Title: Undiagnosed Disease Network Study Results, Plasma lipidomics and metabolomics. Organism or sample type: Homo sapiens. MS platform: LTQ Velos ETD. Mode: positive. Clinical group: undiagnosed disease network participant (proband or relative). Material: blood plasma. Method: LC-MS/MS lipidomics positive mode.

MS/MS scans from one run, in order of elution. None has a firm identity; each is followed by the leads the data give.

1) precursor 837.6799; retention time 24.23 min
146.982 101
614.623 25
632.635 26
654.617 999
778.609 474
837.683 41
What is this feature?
Likely the lipid SM 42:1;O2 (C47H95N2O6P, [M+Na]+).
Assigned peaks: 837.683 = precursor; 778.609 = C44H86NNaO6P+ (loss of C3H9N); 146.982 = C2H5NaO4P+

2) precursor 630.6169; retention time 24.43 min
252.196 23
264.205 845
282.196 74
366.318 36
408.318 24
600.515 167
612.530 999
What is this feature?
Best ion formula, uncertain: C42H80NO2+. A better scan would help confirm this. Some main peaks are unassigned, so the spectrum may be mixed.

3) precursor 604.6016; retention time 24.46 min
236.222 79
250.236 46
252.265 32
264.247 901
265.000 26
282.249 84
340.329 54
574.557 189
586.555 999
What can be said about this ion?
Composition C40H78NO2+; not identified further. A better scan would help confirm this.
